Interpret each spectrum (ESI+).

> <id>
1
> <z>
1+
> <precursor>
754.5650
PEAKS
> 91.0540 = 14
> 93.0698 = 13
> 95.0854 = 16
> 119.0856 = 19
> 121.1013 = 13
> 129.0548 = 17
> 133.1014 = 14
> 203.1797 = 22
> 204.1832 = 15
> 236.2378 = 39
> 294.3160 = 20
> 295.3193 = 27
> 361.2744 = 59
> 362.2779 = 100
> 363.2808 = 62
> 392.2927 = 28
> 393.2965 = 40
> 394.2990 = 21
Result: Small ions: 133.1014 C10H13+, 129.0548 C6H9O3+, 121.1013 C9H13+, 119.0856 C9H11+, 95.0854 C7H11+, 93.0698 C7H9+, 91.0540 C7H7+. Eluted at 58.0 min.

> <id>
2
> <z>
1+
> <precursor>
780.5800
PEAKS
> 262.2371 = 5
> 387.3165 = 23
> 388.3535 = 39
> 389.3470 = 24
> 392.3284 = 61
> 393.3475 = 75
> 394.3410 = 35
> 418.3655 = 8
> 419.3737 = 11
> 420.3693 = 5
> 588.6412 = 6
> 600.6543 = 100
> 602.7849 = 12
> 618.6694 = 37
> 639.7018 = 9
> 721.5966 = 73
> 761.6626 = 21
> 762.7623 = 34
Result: Ion formula probably C45H81NO7P+. What was isolated is the M+2 isotope of that ion. Eluted at 58.3 min.

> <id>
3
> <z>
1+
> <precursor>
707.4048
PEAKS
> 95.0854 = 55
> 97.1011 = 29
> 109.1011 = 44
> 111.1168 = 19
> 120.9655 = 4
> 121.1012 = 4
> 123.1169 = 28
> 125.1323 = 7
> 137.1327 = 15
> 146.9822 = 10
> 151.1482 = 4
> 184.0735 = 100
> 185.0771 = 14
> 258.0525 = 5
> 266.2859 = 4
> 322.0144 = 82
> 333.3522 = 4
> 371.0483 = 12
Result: Small ions: 137.1327 C10H17+, 125.1323 C9H17+, 123.1169 C9H15+, 111.1168 C8H15+, 109.1011 C8H13+, 97.1011 C7H13+, 95.0854 C7H11+. Eluted at 58.3 min.

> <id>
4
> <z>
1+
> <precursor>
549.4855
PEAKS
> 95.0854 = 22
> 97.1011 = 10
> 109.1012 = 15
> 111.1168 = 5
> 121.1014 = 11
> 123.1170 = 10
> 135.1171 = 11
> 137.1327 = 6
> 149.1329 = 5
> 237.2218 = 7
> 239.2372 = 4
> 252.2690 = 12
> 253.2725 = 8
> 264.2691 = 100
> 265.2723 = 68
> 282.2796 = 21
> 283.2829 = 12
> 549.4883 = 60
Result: Small ions: 149.1329 C11H17+, 137.1327 C10H17+, 135.1171 C10H15+, 123.1170 C9H15+, 121.1014 C9H13+, 111.1168 C8H15+, 109.1012 C8H13+, 97.1011 C7H13+, 95.0854 C7H11+. Eluted at 58.6 min.

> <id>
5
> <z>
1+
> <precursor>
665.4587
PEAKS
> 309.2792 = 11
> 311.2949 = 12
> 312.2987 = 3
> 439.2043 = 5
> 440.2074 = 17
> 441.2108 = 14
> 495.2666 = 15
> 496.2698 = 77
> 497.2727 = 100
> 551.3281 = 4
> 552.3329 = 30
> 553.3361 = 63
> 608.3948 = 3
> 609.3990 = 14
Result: Ion formula probably C42H64O4P+. What was isolated is the M+2 isotope of that ion. Eluted at 58.7 min.

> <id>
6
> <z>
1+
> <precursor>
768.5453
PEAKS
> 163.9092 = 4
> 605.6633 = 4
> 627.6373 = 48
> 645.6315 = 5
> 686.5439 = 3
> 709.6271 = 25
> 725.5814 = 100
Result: Composition C41H80NNaO8P+; not identified further. A better scan would help confirm this. Eluted at 58.8 min.

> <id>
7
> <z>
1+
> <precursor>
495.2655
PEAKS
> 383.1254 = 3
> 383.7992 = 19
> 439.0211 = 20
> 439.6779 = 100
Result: Composition C30H40O4P+; not identified further. A better scan would help confirm this. Much of the strong signal is not assigned to this ion. Eluted at 58.8 min.

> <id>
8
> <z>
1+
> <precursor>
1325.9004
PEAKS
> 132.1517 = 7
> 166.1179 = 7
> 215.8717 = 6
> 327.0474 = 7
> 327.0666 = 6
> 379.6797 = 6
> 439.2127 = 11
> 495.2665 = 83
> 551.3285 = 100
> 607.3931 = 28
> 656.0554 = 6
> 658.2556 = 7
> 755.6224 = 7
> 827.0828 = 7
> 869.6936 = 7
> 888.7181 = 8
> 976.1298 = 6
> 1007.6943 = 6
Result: Composition C84H127O8P2+; not identified further. Another ion of the same compound would help confirm this. Much of the strong signal is not assigned to this ion. Eluted at 58.9 min.

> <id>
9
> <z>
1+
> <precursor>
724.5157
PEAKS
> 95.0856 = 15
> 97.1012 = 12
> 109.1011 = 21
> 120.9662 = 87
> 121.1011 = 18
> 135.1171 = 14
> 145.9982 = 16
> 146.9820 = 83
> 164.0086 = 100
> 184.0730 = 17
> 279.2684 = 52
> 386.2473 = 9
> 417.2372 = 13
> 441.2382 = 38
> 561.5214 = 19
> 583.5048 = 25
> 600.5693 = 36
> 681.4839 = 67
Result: Small ions: 135.1171 C10H15+, 121.1011 C9H13+, 109.1011 C8H13+, 97.1012 C7H13+, 95.0856 C7H11+. Eluted at 58.9 min.

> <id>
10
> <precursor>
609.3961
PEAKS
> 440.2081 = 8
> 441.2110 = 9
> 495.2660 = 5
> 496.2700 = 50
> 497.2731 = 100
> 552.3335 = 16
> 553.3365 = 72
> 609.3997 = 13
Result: Ion formula probably C38H56O4P+. What was isolated is the M+2 isotope of that ion. Eluted at 59.0 min.

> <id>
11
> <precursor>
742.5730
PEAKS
> 339.3123 = 23
> 353.3107 = 19
> 376.2741 = 7
> 378.3002 = 4
> 390.3044 = 72
> 404.3210 = 100
> 406.3478 = 9 (C29H44N+)
> 418.3514 = 9
> 601.6246 = 6
> 682.6334 = 3
> 683.5602 = 14
> 724.6770 = 23
Result: Ion formula probably C42H81NO7P+. Confidence 0.65. Eluted at 59.2 min.

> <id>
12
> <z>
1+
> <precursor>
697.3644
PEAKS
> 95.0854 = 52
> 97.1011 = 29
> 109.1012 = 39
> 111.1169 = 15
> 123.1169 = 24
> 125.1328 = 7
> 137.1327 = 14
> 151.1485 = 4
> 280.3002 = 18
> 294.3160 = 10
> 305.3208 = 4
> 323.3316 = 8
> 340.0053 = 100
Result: Small ions: 137.1327 C10H17+, 125.1328 C9H17+, 123.1169 C9H15+, 111.1169 C8H15+, 109.1012 C8H13+, 97.1011 C7H13+, 95.0854 C7H11+. Eluted at 59.2 min.

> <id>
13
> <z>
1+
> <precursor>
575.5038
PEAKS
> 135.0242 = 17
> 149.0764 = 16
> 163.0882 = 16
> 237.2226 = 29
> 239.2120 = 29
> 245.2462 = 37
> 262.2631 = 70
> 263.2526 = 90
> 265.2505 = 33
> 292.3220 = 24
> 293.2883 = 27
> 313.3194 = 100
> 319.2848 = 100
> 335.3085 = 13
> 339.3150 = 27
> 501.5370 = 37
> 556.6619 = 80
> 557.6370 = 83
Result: Composition C37H67O4+; not identified further. A better scan would help confirm this. Much of the strong signal is not assigned to this ion. Eluted at 59.3 min.

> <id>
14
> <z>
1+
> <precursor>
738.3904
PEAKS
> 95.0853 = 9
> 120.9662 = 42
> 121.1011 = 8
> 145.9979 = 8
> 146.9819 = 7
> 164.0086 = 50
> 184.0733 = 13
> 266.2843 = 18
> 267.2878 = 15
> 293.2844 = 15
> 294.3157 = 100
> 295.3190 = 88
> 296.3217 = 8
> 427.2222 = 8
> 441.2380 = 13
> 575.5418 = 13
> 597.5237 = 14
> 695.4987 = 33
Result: Small ions: 121.1011 C9H13+, 95.0853 C7H11+. Eluted at 59.4 min.

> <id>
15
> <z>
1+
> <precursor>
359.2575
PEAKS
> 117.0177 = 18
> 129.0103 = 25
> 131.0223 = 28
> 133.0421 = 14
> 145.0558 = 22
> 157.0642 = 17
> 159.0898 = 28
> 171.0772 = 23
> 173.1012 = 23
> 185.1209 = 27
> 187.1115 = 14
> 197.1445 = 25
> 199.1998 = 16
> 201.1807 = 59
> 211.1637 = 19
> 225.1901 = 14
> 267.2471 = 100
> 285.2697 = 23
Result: Ion formula probably C23H35O3+. Much of the strong signal is not assigned to this ion. Eluted at 59.5 min.

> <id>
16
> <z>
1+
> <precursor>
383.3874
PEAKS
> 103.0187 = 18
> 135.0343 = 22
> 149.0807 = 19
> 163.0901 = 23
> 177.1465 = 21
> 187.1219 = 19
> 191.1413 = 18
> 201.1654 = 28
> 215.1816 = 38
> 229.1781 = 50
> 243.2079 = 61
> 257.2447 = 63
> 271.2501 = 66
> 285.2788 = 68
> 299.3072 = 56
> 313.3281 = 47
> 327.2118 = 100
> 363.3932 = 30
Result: Ion formula probably C25H51O2+. Much of the strong signal is not assigned to this ion. Eluted at 59.7 min.

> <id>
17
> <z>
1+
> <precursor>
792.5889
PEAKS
> 91.0541 = 5 (C7H7+)
> 93.0697 = 7 (C7H9+)
> 95.0855 = 8 (C7H11+)
> 107.0855 = 5 (C8H11+)
> 119.0856 = 7 (C9H11+)
> 121.1014 = 6 (C9H13+)
> 131.0857 = 5 (C10H11+)
> 133.1014 = 6 (C10H13+)
> 146.9821 = 6
> 184.0736 = 94 (C5H15NO4P+)
> 185.0772 = 10
> 186.0781 = 8
> 308.3317 = 14 (C21H42N+)
> 361.2743 = 11 (C23H37O3+)
> 387.2900 = 100 (C25H39O3+)
> 406.3088 = 21 (C21H45NO4P+)
> 432.3249 = 5
> 607.5582 = 6
Result: Ion formula probably C46H83NO7P+. Class: Glycerophospholipids. Confidence 0.80. Eluted at 59.9 min.

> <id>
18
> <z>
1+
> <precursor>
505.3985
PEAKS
> 95.0854 = 22 (C7H11+)
> 97.1011 = 19 (C7H13+)
> 109.1010 = 28 (C8H13+)
> 111.1168 = 12 (C8H15+)
> 121.1010 = 11 (C9H13+)
> 123.1168 = 23 (C9H15+)
> 137.1329 = 13 (C10H17+)
> 149.1328 = 11 (C11H17+)
> 151.1487 = 10 (C11H19+)
> 163.0162 = 7
> 163.1487 = 7 (C12H19+)
> 189.1666 = 7
> 240.2689 = 100 (C16H34N+)
> 241.2722 = 23
> 268.3019 = 8
> 445.2704 = 13
> 455.4614 = 13
> 487.4967 = 7
Result: Ion formula probably C30H53N2O4+. A better scan would help confirm this. Confidence 0.73. Eluted at 59.9 min.

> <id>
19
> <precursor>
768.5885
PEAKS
> 146.9821 = 27
> 164.0087 = 11
> 184.0737 = 68 (C5H15NO4P+)
> 307.2999 = 4 (C21H39O+)
> 337.2744 = 6 (C21H37O3+)
> 341.3054 = 3
> 363.2899 = 10 (C23H39O3+)
> 379.3213 = 26 (C24H43O3+)
> 390.2777 = 5 (C20H41NO4P+)
> 391.3212 = 3
> 563.5403 = 26 (C37H71O3+)
> 585.5236 = 12 (C39H69O3+)
> 605.5512 = 7 (C39H73O4+)
> 627.5275 = 16
> 709.5151 = 100 (C41H74O7P+)
> 710.5183 = 3
> 725.5101 = 5
> 768.5899 = 33 (C44H83NO7P+ (precursor))
Result: Tentatively the lipid PC 36:2 (C44H84NO8P, [M+H-H2O]+). A better scan would help confirm this. Confidence 0.66. Eluted at 60.0 min.

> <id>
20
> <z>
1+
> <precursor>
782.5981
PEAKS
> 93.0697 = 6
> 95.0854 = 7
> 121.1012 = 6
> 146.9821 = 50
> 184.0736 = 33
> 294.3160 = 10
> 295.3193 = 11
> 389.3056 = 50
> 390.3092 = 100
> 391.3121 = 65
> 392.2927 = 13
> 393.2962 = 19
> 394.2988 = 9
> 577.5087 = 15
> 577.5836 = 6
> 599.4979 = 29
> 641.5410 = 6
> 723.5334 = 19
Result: Small ions: 121.1012 C9H13+, 95.0854 C7H11+, 93.0697 C7H9+. Eluted at 60.0 min.

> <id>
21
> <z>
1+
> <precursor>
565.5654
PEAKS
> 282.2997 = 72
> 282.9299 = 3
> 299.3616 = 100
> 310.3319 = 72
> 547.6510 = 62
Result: Composition C36H73N2O2+; not identified further. A better scan would help confirm this. Much of the strong signal is not assigned to this ion. Eluted at 60.1 min.

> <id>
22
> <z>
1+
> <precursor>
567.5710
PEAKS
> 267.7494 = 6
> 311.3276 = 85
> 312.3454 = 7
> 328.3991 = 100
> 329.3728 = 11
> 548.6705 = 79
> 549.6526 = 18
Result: Ion formula probably C36H73N2O2+. What was isolated is the M+2 isotope of that ion. Eluted at 60.2 min.

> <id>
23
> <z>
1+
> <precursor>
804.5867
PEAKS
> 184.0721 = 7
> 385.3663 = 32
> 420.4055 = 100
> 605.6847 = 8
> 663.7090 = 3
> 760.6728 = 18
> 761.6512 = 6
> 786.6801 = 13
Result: Composition C47H83NO7P+; not identified further. A better scan would help confirm this. Much of the strong signal is not assigned to this ion. Eluted at 60.3 min.

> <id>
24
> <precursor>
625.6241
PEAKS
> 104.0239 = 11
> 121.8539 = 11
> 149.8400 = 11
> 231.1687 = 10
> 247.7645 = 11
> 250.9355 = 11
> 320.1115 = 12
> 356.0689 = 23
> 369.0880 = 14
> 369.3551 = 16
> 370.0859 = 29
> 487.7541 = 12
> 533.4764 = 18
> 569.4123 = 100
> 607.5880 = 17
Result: Likely inorganic or metal-containing ion. A better scan would help confirm this. Confidence 0.78. Eluted at 60.4 min.

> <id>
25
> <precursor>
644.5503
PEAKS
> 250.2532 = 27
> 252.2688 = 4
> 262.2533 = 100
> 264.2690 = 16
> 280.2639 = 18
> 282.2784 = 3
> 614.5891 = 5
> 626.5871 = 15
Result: Candidate ion formulas, none certain: C43H70N3O+ 0.10; C41H75NO2P+ 0.08. Eluted at 60.8 min.

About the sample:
Organism or sample type: Homo sapiens
Instrument: LTQ Orbitrap Velos
Material: Calu-3 2B4 cells
Method: lipidomics, positive mode
Treatment: MERS-CoV delta35 mutant infection
Time: 24 hours
Project: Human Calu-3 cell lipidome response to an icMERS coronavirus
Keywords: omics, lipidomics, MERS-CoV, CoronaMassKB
